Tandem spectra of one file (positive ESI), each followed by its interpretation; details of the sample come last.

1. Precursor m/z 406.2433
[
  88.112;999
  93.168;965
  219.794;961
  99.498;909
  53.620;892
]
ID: Tentative composition C19H36NO8+. This scan alone may not settle the call. Some main peaks are unassigned, so the spectrum may be mixed. Elutes at 3.3 min. CE 30.

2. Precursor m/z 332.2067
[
  143.094;999
  169.086;928 <C9H13O3+>
  123.116;854 <C9H15+>
  97.064;589 <C6H9O+>
  103.047;521
  122.915;484
]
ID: The ion is C16H30NO6+. This scan alone may not settle the call. Elutes at 3.3 min. CE 30.

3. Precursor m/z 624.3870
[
  184.073;999 <C5H15NO4P+>
  624.393;36 <C30H59NO10P+ precursor>
  185.076;29
  110.536;21
]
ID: Tentatively the lipid PC 22:1;O2 (C30H59NO10P, [M]+). This scan alone may not settle the call. Elutes at 3.3 min. CE 30.

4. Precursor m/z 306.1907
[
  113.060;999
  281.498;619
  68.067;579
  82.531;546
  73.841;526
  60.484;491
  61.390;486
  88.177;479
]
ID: Tentative composition C14H28NO6+. This scan alone may not settle the call. Some main peaks are unassigned, so the spectrum may be mixed. Elutes at 3.3 min. CE 30.

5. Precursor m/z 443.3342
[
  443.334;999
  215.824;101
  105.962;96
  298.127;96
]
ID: The ion is C23H48NaO6+. Another ion of the same compound would help confirm this. Elutes at 3.3 min. CE 30.

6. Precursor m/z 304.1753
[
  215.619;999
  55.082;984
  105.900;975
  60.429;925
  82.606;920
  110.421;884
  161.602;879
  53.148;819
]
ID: Tentative composition C14H26NO6+. This scan alone may not settle the call. Some main peaks are unassigned, so the spectrum may be mixed. Elutes at 3.3 min. CE 30.

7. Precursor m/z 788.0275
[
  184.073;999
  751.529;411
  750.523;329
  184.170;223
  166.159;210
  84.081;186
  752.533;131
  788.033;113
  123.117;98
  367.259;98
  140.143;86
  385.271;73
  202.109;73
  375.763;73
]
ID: Fragments with one fitting formula: 166.159 C11H20N+, 140.143 C9H18N+, 123.117 C9H15+, 84.081 C5H10N+. The spectrum may be mixed. Elutes at 3.3 min. CE 30.

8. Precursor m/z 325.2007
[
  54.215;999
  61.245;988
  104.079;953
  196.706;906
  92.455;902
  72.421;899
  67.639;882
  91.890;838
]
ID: Tentative composition C18H29O5+. This scan alone may not settle the call. Some main peaks are unassigned, so the spectrum may be mixed. The spectrum may be mixed. Elutes at 3.3 min. CE 30.

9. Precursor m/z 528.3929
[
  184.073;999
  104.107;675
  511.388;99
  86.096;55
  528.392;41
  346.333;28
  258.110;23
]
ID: Fragments with one fitting formula: 104.107 C5H14NO+, 86.096 C5H12N+. Elutes at 3.3 min. CE 30.

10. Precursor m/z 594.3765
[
  184.073;999 <C5H15NO4P+>
  453.325;42
  86.097;37
  594.375;34 <C29H57NO9P+ precursor>
]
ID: Tentatively the lipid PC 21:1;O (C29H56NO9P, [M+H]+). Elutes at 3.3 min. CE 30.

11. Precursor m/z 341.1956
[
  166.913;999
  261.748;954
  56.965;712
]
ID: Tentative composition C18H29O6+. This scan alone may not settle the call. Some main peaks are unassigned, so the spectrum may be mixed. Elutes at 3.3 min. CE 30.

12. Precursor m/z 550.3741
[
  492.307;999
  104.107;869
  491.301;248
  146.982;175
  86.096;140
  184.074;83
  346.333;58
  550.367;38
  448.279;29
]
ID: Neutral losses: C3H9N to 491.301. Fragments with one fitting formula: 104.107 C5H14NO+, 86.096 C5H12N+. Elutes at 3.3 min. CE 30.

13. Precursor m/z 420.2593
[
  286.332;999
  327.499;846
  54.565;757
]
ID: Tentative composition C20H38NO8+. This scan alone may not settle the call. Some main peaks are unassigned, so the spectrum may be mixed. Elutes at 3.3 min. CE 30.

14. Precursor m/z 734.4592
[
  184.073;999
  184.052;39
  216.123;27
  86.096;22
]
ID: Ranked ion formulas (unconfirmed): C37H69NO11P+, score 0.46. Elutes at 3.3 min. CE 30.

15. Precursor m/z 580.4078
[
  184.073;999 <C5H15NO4P+>
  104.107;312 <C5H14NO+>
  522.356;200 <C26H53NO7P+ loss of C2H6N2>
  357.325;126
  209.938;123
  166.160;115 <C11H20N+>
  152.014;109
]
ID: Tentative composition C28H59N3O7P+. This scan alone may not settle the call. Elutes at 3.3 min. CE 30.

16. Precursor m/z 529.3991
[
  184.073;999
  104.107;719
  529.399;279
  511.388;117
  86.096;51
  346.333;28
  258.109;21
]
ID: Ranked ion formulas (unconfirmed): C32H53N2O4+, score 0.83. If right, neutral C32H52N2O4, [M+H]+. Assuming C32H53N2O4+: fragments: 511.388 C32H51N2O3+, 104.107 C5H14NO+, 86.096 C5H12N+. Neutral losses: H2O to 511.388. Elutes at 3.3 min. CE 30.

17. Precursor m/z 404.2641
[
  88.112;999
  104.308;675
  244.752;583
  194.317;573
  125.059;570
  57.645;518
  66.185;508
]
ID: Tentative composition C20H38NO7+. Some main peaks are unassigned, so the spectrum may be mixed. The spectrum may be mixed. Elutes at 3.3 min. CE 30.

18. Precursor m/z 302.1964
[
  97.065;999 <C6H9O+>
  113.059;866 <C6H9O2+>
  85.381;762
  84.698;690
]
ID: The ion is C15H28NO5+. This scan alone may not settle the call. Elutes at 3.3 min. CE 30.

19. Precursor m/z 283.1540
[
  109.101;999 <C8H13+>
  201.021;916
  95.085;892 <C7H11+>
  112.019;858
  265.143;776 <C15H21O4+ loss of H2O>
  198.820;775
]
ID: Tentative composition C15H23O5+. The spectrum may be mixed. Elutes at 3.3 min. CE 30.
Possible structures for C15H22O5 [M+H]+ (probability): CCCCC(C)CCCC1=C(O)C(=CC(=O)O)OC1=O (8%); CC1C2(O)CC34CC(=O)OC3(CC(O)C4C)C1(C)CO2 (5%); Paecilomycine B, CC1=CC2OCC3(O)C(O)C4(O)CC3(C)C2(CC1)CO4 (3%); other (84%)

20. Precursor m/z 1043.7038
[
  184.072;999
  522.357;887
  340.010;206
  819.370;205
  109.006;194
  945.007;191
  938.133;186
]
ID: Tentative composition C52H105N2O14P2+. Another ion of the same compound would help confirm this. Some main peaks are unassigned, so the spectrum may be mixed. Elutes at 3.3 min. CE 30.

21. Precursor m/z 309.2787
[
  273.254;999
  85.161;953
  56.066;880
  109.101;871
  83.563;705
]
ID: Tentative composition C20H37O2+. Some main peaks are unassigned, so the spectrum may be mixed. The spectrum may be mixed. Elutes at 3.3 min. CE 30.

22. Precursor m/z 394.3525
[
  120.057;999
  195.122;612 <C8H19O5+>
  89.059;543
  123.117;343 <C9H15+>
  133.086;321
  85.101;300 <C6H13+>
  122.054;244
  184.170;222 <C11H22NO+>
  81.070;192 <C6H9+>
  57.070;179 <C4H9+>
  202.107;150
  273.021;136
  95.085;133 <C7H11+>
  99.044;132 <C5H7O2+>
]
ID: Tentative composition C21H48NO5+. The spectrum may be mixed. Elutes at 3.3 min. CE 30.

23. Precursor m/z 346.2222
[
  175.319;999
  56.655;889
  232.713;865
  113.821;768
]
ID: Tentative composition C17H32NO6+. This scan alone may not settle the call. Some main peaks are unassigned, so the spectrum may be mixed. Elutes at 3.3 min. CE 30.

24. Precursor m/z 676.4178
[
  184.073;999 <C5H15NO4P+>
  676.414;37 <C34H63NO10P+ precursor>
  185.549;30
  418.459;28
]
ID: Tentative composition C34H63NO10P+. This scan alone may not settle the call. Elutes at 3.3 min. CE 30.

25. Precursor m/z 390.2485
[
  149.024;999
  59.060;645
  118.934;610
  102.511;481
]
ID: Tentative composition C19H36NO7+. This scan alone may not settle the call. Some main peaks are unassigned, so the spectrum may be mixed. Elutes at 3.3 min. CE 30.

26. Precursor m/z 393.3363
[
  127.112;999 <C8H15O+>
  120.057;908 <C8H8O+•>
  267.230;323
  123.117;304 <C9H15+>
  195.122;300
  95.086;267 <C7H11+>
  206.029;218
  375.323;216
  109.100;211 <C8H13+>
  113.096;206 <C7H13O+>
]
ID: Tentative composition C25H45O3+. The spectrum may be mixed. Elutes at 3.4 min. CE 30.

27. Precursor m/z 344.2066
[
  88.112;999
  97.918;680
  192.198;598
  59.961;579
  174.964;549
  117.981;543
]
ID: Tentative composition C17H30NO6+. This scan alone may not settle the call. Some main peaks are unassigned, so the spectrum may be mixed. Elutes at 3.4 min. CE 30.

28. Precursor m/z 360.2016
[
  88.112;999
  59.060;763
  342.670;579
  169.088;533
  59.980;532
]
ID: Tentative composition C17H30NO7+. Another ion of the same compound would help confirm this. The spectrum may be mixed. Elutes at 3.4 min. CE 30.

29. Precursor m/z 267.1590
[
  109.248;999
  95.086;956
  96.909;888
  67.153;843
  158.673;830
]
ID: The ion is C15H23O4+. This scan alone may not settle the call. Some main peaks are unassigned, so the spectrum may be mixed. The spectrum may be mixed. Elutes at 3.4 min. CE 30.

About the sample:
Mass spectrometer: Thermo Orbitrap ID-X Tribrid
This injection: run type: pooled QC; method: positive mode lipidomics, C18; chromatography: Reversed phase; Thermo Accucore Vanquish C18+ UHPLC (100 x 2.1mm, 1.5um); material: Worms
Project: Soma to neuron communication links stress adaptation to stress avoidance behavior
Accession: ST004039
